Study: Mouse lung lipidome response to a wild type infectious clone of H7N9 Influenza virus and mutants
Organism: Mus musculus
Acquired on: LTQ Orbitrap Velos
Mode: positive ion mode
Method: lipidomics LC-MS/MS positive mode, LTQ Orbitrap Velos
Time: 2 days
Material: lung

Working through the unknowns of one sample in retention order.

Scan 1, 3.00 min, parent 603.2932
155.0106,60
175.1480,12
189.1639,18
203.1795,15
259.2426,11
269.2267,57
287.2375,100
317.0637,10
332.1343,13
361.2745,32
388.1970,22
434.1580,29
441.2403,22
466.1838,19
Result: Ion formula probably C29H48O11P+.
Annotated peaks: 441.2403 C23H38O6P+; 361.2745 C23H37O3+; 317.0637 C9H18O10P+; 287.2375 C20H31O+; 269.2267 C20H29+; 259.2426 C19H31+; 203.1795 C15H23+; 189.1639 C14H21+; 175.1480 C13H19+; 155.0106 C3H8O5P+

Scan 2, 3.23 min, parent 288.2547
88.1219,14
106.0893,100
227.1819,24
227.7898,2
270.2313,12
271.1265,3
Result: Ion formula probably C16H34NO3+. A better scan would help confirm this. Some main peaks are unassigned, so the spectrum may be mixed.

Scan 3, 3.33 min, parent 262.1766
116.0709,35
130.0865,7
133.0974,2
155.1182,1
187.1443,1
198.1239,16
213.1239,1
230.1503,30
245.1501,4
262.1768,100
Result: C11H24N3O4+; most likely C11H23N3O4 as [M+H]+. No structure assigned.
Annotated peaks: 262.1768 C11H24N3O4+ (precursor); 245.1501 C11H21N2O4+ (NH3 lost); 230.1503 C10H20N3O3+ (CH4O lost); 198.1239 C9H16N3O2+ (C2H8O2 lost); 133.0974 C5H13N2O2+; 130.0865 C6H12NO2+; 116.0709 C5H10NO2+
Structure candidates for C11H23N3O4 [M+H]+, most likely first: COC(=O)NCCCCNCCCNC(=O)OC (in silico) (0.22); other (0.78)

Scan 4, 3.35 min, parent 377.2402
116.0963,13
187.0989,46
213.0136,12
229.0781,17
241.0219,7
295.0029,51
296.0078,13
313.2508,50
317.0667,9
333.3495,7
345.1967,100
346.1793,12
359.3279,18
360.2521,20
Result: Ion formula probably C16H33N4O6+. A better scan would help confirm this. Some main peaks are unassigned, so the spectrum may be mixed.

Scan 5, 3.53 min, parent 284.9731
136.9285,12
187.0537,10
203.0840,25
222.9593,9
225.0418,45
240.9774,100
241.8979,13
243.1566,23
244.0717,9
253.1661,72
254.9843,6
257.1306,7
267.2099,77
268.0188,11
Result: Likely inorganic or metal-containing ion. A better scan would help confirm this.

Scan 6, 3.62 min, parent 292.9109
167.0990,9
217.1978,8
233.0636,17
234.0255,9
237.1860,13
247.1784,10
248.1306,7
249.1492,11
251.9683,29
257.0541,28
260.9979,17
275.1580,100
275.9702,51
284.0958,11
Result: Likely inorganic or metal-containing ion. A better scan would help confirm this.

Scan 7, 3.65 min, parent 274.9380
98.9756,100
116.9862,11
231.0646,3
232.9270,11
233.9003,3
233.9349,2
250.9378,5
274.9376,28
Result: Likely inorganic or metal-containing ion.

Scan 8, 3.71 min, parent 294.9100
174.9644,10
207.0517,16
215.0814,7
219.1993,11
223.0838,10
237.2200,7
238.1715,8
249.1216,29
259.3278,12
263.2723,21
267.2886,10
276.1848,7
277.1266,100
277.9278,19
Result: Likely inorganic or metal-containing ion. A better scan would help confirm this.

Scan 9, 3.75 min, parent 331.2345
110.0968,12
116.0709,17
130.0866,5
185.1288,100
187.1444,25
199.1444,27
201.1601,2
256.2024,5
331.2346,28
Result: Formula candidates: C15H31N4O4+, score 0.72. The first would be C15H30N4O4 as [M+H]+. If C15H31N4O4+: assigned ions: 256.2024 C13H26N3O2+, 199.1444 C10H19N2O2+, 187.1444 C9H19N2O2+, 185.1288 C9H17N2O2+, 130.0866 C6H12NO2+, 116.0709 C5H10NO2+, 110.0968 C7H12N+. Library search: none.

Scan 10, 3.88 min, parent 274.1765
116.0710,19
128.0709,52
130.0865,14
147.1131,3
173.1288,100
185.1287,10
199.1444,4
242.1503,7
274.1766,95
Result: Ion formula probably C12H24N3O4+.
Annotated peaks: 274.1766 C12H24N3O4+ (precursor); 242.1503 C11H20N3O3+ (CH4O lost); 185.1287 C9H17N2O2+ (C3H7NO2 lost); 173.1288 C8H17N2O2+; 130.0865 C6H12NO2+; 128.0709 C6H10NO2+; 116.0710 C5H10NO2+

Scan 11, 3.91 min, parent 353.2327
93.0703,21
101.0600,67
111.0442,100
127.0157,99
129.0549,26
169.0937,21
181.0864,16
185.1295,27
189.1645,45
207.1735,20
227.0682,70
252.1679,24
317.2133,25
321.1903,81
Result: The ion is C20H33O5+.

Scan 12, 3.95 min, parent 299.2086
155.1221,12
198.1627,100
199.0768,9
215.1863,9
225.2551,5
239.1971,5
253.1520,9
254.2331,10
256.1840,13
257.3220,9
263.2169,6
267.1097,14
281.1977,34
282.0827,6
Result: Mass differences fit H2O to 281.1977. Formula candidates: C14H27N4O3+, score 0.40. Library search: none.

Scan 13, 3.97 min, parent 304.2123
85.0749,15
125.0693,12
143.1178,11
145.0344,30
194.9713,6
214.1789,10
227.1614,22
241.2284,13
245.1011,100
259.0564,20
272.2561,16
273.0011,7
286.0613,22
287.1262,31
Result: The ion is C15H30NO5+. A better scan would help confirm this. Some main peaks are unassigned, so the spectrum may be mixed.

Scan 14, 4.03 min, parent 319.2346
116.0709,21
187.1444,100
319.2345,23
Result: C14H31N4O4+; most likely C14H30N4O4 as [M+H]+. No structure assigned.
Annotated peaks: 319.2345 C14H31N4O4+ (precursor); 187.1444 C9H19N2O2+; 116.0709 C5H10NO2+
Structure candidates for C14H30N4O4 [M+H]+, most likely first: COC(=O)NCCCNCCCCNCCCNC(=O)OC (in silico) (0.20); other (0.80)

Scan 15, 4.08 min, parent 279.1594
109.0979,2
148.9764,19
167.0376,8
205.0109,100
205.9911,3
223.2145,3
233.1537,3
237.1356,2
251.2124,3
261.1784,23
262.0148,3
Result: The ion is C16H23O4+. A better scan would help confirm this. Some main peaks are unassigned, so the spectrum may be mixed.

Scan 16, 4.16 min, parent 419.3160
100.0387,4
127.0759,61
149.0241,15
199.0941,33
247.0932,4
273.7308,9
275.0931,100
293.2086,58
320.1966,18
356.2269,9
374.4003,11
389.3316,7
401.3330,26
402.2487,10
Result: Ion formula probably C26H43O4+. Some main peaks are unassigned, so the spectrum may be mixed.

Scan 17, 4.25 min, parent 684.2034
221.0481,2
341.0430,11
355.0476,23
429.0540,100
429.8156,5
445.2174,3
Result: Likely siloxane background ion. A better scan would help confirm this.

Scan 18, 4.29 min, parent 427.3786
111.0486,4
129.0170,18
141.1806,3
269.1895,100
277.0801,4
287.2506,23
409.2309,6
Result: The ion is C26H51O4+. A better scan would help confirm this. Some main peaks are unassigned, so the spectrum may be mixed.

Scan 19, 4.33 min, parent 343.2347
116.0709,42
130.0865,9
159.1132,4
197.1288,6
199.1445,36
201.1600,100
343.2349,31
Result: Small ions: 130.0865 C6H12NO2+, 116.0709 C5H10NO2+. Formula candidates: C16H31N4O4+, score 0.16. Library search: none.

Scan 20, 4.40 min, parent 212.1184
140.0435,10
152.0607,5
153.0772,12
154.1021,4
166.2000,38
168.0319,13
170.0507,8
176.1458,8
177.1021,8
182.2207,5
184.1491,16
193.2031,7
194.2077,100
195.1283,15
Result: Ion formula probably C13H14N3+. A better scan would help confirm this. Some main peaks are unassigned, so the spectrum may be mixed.

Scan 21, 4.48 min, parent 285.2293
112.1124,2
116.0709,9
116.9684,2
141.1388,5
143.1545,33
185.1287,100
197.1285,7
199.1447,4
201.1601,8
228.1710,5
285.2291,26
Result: Small ions: 143.1545 C8H19N2+, 141.1388 C8H17N2+, 116.0709 C5H10NO2+. Formula candidates: C14H29N4O2+, score 0.20. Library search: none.

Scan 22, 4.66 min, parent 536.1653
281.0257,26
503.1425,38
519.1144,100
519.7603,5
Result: Likely siloxane background ion. A better scan would help confirm this.

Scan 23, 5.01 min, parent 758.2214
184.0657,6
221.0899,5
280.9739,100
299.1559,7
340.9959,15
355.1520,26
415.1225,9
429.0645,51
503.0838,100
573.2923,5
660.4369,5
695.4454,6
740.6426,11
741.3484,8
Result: Likely siloxane background ion. A better scan would help confirm this.

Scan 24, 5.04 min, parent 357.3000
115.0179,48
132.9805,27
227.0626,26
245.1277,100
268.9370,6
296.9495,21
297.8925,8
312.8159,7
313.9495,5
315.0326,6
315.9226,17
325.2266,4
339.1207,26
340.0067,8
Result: Ion formula probably C21H41O4+. A better scan would help confirm this. Some main peaks are unassigned, so the spectrum may be mixed.

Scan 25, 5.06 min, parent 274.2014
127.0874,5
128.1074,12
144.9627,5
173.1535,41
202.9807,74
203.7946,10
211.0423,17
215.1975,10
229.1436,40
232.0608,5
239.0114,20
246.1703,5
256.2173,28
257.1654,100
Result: Ion formula probably C14H28NO4+. A better scan would help confirm this. Some main peaks are unassigned, so the spectrum may be mixed.

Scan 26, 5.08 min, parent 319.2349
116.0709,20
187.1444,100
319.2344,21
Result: C14H31N4O4+; most likely C14H30N4O4 as [M+H]+. No structure assigned.
Annotated peaks: 319.2344 C14H31N4O4+ (precursor); 187.1444 C9H19N2O2+; 116.0709 C5H10NO2+
Structure candidates for C14H30N4O4 [M+H]+, most likely first: COC(=O)NCCCNCCCCNCCCNC(=O)OC (in silico) (0.20); other (0.80)

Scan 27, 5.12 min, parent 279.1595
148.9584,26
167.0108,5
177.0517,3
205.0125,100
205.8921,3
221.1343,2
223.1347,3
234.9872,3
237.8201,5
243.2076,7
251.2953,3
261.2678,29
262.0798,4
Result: The ion is C16H23O4+. A better scan would help confirm this. Some main peaks are unassigned, so the spectrum may be mixed.

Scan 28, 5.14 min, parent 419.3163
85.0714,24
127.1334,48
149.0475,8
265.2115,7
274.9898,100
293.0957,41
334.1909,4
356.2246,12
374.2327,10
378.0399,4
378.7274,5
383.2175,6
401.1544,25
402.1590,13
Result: Ion formula probably C26H43O4+. A better scan would help confirm this. Some main peaks are unassigned, so the spectrum may be mixed.

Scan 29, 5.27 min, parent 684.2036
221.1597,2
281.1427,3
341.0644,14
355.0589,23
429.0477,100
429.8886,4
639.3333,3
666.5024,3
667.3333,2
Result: Likely siloxane background ion. A better scan would help confirm this.
